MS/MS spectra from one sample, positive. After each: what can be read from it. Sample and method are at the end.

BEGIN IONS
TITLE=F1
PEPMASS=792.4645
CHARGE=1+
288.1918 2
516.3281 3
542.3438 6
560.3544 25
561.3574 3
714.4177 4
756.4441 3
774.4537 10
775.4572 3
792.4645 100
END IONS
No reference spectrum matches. No confident formula. Losses from the precursor: H2O to 774.4537, 2 H2O to 756.4441, C6H6 to 714.4177. tR 226 s.

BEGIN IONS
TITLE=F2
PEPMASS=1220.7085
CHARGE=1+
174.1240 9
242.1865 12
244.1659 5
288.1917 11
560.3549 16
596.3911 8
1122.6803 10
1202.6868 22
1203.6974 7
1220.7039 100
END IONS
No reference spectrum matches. No confident formula. Small ions: 174.1240 C7H16N3O2+. tR 227 s.

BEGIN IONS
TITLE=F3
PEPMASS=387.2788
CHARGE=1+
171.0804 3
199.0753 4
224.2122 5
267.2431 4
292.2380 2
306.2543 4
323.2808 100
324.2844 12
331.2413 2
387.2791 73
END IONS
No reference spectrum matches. Tentative formulas, best first: C19H39N4O2S+ 0.64. The first would be C19H38N4O2S as [M+H]+. Under C19H39N4O2S+: fragments: 323.2808 C18H35N4O+, 306.2543 C18H32N3O+, 224.2122 C13H26N3+. tR 228 s.

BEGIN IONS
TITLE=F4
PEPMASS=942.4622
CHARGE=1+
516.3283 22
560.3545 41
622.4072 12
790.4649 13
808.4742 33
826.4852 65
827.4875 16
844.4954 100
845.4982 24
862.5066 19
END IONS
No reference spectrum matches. No confident formula. Losses from the precursor: SO3 to 862.5066. tR 229 s.

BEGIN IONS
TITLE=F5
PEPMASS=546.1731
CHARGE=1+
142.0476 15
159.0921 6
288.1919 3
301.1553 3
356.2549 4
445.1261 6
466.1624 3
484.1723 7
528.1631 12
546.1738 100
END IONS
Best ion formula, uncertain: C28H29NNaO9+. This ion alone may not settle the call. tR 231 s.
Fragment ions: 142.0476 C4H9NNaO3+; 301.1553 C20H22NaO+; 445.1261 C24H22NaO7+ loss of C4H7NO2; 466.1624 C27H25NNaO5+ loss of CH4O4; 484.1723 C27H27NNaO6+ loss of CH2O3; 528.1631 C28H27NNaO8+ loss of H2O; 546.1738 C28H29NNaO9+ (precursor)

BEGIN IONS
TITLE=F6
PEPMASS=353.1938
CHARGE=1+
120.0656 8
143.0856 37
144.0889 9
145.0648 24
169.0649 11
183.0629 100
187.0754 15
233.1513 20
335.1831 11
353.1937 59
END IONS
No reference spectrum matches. Tentative formulas, best first: C17H30NaO6+ 0.10. Losses from the precursor: H2O to 335.1831. Small ions: 143.0856 C11H11+, 120.0656 C4H10NO3+. tR 232 s.

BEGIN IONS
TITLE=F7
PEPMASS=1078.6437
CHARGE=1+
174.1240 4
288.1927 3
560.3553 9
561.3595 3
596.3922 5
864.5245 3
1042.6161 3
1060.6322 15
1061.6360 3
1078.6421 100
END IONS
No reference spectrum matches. No confident formula. Losses from the precursor: H2O to 1060.6322. tR 232 s.

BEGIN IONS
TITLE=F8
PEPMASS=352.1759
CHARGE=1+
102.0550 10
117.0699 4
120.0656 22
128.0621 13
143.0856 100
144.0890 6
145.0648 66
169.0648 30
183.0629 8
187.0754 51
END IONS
Best ion formula, uncertain: C18H26NO6+. This ion alone may not settle the call. tR 234 s.
Fragment ions: 102.0550 C4H8NO2+; 117.0699 C9H9+; 120.0656 C4H10NO3+; 128.0621 C10H8+•; 143.0856 C11H11+; 145.0648 C10H9O+; 169.0648 C12H9O+ loss of C6H17NO5; 187.0754 C12H11O2+ loss of C6H15NO4

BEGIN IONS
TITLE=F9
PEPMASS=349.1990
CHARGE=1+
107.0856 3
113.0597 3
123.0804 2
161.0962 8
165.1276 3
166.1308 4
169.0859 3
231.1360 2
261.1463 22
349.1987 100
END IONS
Best ion formula, uncertain: C18H30NaO5+. tR 237 s.
Fragment ions: 107.0856 C8H11+; 113.0597 C6H9O2+; 123.0804 C8H11O+; 161.0962 C11H13O+ loss of C7H17NaO4; 165.1276 C11H17O+ loss of C7H13NaO4; 169.0859 C9H13O3+ loss of C9H17NaO2; 231.1360 C13H20NaO2+ loss of C5H10O3; 261.1463 C14H22NaO3+ loss of C4H8O2; 349.1987 C18H30NaO5+ (precursor)

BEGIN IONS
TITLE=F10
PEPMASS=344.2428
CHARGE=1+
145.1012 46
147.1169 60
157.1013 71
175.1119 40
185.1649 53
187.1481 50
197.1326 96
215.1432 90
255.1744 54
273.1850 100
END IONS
Best ion formula, uncertain: C18H34NO5+. tR 237 s.
Fragment ions: 145.1012 C11H13+ loss of C7H21NO5; 147.1169 C11H15+ loss of C7H19NO5; 157.1013 C12H13+ loss of C6H21NO5; 175.1119 C12H15O+ loss of C6H19NO4; 187.1481 C14H19+ loss of C4H15NO5; 197.1326 C15H17+ loss of C3H17NO5; 215.1432 C15H19O+ loss of C3H15NO4; 255.1744 C18H23O+ loss of H11NO4; 273.1850 C18H25O2+ loss of H9NO3

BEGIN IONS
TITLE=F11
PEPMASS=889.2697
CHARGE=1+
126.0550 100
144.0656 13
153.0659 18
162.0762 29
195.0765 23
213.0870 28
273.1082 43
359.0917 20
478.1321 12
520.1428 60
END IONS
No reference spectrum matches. No confident formula. Small ions: 162.0762 C6H12NO4+, 153.0659 C7H9N2O2+, 144.0656 C6H10NO3+, 126.0550 C6H8NO2+. tR 241 s.

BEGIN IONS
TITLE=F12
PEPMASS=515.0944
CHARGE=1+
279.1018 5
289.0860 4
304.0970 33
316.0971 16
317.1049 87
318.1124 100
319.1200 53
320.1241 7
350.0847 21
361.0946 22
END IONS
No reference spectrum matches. Tentative formulas, best first: C24H23N2O7S2+ 0.29. tR 243 s.

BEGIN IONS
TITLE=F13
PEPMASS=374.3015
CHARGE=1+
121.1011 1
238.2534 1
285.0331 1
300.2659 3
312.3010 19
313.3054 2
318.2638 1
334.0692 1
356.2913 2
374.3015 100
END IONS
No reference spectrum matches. Tentative formulas, best first: C19H40N3O4+ 0.29. Losses from the precursor: H2O to 356.2913. Small ions: 121.1011 C9H13+. tR 243 s.

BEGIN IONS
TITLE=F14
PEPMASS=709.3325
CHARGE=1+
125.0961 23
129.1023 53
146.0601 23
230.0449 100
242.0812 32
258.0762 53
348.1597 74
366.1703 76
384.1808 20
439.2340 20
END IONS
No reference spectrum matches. Tentative formulas, best first: C38H49N2O11+ 0.20. Small ions: 129.1023 C6H13N2O+, 125.0961 C8H13O+. tR 247 s.

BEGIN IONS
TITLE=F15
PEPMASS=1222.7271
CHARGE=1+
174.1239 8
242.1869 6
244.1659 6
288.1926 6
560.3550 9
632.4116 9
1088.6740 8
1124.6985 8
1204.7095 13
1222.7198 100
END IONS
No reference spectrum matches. No confident formula. Small ions: 174.1239 C7H16N3O2+. tR 248 s.

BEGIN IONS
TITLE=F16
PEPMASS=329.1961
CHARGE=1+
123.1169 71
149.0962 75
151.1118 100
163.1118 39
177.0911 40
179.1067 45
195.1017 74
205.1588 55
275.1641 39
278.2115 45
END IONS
Best ion formula, uncertain: C17H29O6+. tR 248 s.
Fragment ions: 123.1169 C9H15+; 149.0962 C10H13O+ loss of C7H16O5; 151.1118 C10H15O+ loss of C7H14O5; 163.1118 C11H15O+ loss of C6H14O5; 177.0911 C11H13O2+ loss of C6H16O4; 179.1067 C11H15O2+ loss of C6H14O4; 195.1017 C11H15O3+ loss of C6H14O3; 205.1588 C14H21O+ loss of C3H8O5; 275.1641 C17H23O3+ loss of 3 H2O

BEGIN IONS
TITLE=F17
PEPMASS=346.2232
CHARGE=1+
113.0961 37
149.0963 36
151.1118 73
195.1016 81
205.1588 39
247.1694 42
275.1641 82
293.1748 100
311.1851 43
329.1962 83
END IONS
Best ion formula, uncertain: C17H32NO6+. This spectrum alone may not be enough to confirm it. tR 249 s.
Fragment ions: 113.0961 C7H13O+; 149.0963 C10H13O+ loss of C7H19NO5; 151.1118 C10H15O+ loss of C7H17NO5; 205.1588 C14H21O+ loss of C3H11NO5; 247.1694 C16H23O2+ loss of CH9NO4; 275.1641 C17H23O3+ loss of H9NO3; 293.1748 C17H25O4+ loss of 2 H2O + NH3; 311.1851 C17H27O5+ loss of H2O + NH3; 329.1962 C17H29O6+ loss of NH3

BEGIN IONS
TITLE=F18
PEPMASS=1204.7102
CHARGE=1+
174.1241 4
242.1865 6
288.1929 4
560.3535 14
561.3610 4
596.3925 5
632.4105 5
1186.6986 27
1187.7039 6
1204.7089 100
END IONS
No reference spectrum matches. No confident formula. Losses from the precursor: H2O to 1186.6986. tR 249 s.

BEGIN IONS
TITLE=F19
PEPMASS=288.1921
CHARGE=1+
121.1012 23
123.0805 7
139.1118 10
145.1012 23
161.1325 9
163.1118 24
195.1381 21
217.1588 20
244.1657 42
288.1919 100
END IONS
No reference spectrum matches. Tentative formulas, best first: C13H26N3O4+ 0.23. Small ions: 163.1118 C11H15O+, 161.1325 C12H17+, 139.1118 C9H15O+, 123.0805 C8H11O+, 121.1012 C9H13+. tR 249 s.

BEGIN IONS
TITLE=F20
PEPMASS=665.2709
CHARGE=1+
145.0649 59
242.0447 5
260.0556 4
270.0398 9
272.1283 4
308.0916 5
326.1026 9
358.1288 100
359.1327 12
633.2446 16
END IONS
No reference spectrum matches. Tentative formulas, best first: C35H41N2O11+ 0.25. Losses from the precursor: CH4O to 633.2446. tR 251 s.

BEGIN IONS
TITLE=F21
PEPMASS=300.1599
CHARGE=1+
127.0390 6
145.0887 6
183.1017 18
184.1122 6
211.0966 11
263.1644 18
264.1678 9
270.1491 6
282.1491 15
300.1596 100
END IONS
Best ion formula, uncertain: C18H22NO3+. tR 252 s.
Fragment ions: 127.0390 C6H7O3+ loss of C12H15N; 145.0887 C10H11N+•; 183.1017 C10H15O3+ loss of C8H7N; 184.1122 C13H14N+ loss of C5H8O3; 270.1491 C17H20NO2+ loss of CH2O; 282.1491 C18H20NO2+ loss of H2O; 300.1596 C18H22NO3+ (precursor)

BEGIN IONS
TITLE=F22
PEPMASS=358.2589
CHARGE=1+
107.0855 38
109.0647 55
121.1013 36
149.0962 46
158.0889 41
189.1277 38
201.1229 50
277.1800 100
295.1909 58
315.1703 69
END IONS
Best ion formula, uncertain: C19H36NO5+. tR 252 s.
Fragment ions: 107.0855 C8H11+; 109.0647 C7H9O+; 121.1013 C9H13+; 149.0962 C10H13O+; 189.1277 C13H17O+ loss of C6H19NO4; 277.1800 C17H25O3+ loss of C2H11NO2; 295.1909 C17H27O4+ loss of C2H9NO

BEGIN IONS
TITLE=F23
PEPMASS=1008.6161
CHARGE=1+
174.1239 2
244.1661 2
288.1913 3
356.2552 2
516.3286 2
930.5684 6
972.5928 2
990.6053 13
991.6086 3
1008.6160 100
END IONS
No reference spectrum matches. No confident formula. Losses from the precursor: H2O to 990.6053, 2 H2O to 972.5928, C6H6 to 930.5684. Small ions: 174.1239 C7H16N3O2+. tR 255 s.

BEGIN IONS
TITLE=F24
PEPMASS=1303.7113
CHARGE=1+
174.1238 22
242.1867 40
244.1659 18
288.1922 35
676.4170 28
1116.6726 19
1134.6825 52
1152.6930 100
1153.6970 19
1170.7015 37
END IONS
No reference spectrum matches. No confident formula. Small ions: 174.1238 C7H16N3O2+. tR 255 s.

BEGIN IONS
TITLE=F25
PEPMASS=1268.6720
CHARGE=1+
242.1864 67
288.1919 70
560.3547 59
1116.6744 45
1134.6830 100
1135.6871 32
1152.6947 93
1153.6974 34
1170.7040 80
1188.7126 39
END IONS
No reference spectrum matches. No confident formula. tR 258 s.

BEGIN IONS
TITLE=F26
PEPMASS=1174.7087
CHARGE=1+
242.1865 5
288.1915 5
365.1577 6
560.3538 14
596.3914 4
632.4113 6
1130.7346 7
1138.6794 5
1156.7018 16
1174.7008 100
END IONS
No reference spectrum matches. No confident formula. Losses from the precursor: H2O to 1156.7018. tR 259 s.

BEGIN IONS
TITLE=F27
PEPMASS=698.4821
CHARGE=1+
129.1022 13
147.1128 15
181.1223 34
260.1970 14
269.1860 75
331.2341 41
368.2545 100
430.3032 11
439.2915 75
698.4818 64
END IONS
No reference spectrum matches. No confident formula. Small ions: 147.1128 C6H15N2O2+, 129.1022 C6H13N2O+. tR 260 s.

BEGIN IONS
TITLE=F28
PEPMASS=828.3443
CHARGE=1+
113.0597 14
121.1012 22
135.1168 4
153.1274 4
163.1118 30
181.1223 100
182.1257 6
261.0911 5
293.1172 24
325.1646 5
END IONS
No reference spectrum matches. No confident formula. Small ions: 163.1118 C11H15O+, 121.1012 C9H13+, 113.0597 C6H9O2+. tR 262 s.

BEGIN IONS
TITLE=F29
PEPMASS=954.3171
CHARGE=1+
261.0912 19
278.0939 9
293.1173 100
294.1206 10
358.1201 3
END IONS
[2M+NH4]+ of C25H24O9; probably Echoside B, COc1c(-c2ccccc2)cc(OC2OC(C(=O)O)C(O)C(O)C2O)c(-c2ccccc2)c1O or a near isomer. This ion alone may not settle the call. tR 263 s.
Fragment ions: 261.0912 C18H13O2+; 293.1173 C19H17O3+

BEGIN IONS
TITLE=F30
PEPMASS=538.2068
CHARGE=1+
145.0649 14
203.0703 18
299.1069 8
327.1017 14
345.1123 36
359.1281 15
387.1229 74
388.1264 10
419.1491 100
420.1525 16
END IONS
Best ion formula, uncertain: C29H32NO9+. tR 265 s.
Fragment ions: 145.0649 C10H9O+; 203.0703 C12H11O3+; 299.1069 C21H15O2+; 327.1017 C22H15O3+; 345.1123 C22H17O4+ loss of C7H15NO5; 359.1281 C23H19O4+ loss of C6H13NO5; 387.1229 C24H19O5+ loss of C5H13NO4; 419.1491 C25H23O6+ loss of C4H9NO3

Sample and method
Species: Streptomyces sp.
Instrument: Q Exactive
Medium: ISP-2 agar
Material: culture extract
Extract: methanol
Time: 14 days
Method: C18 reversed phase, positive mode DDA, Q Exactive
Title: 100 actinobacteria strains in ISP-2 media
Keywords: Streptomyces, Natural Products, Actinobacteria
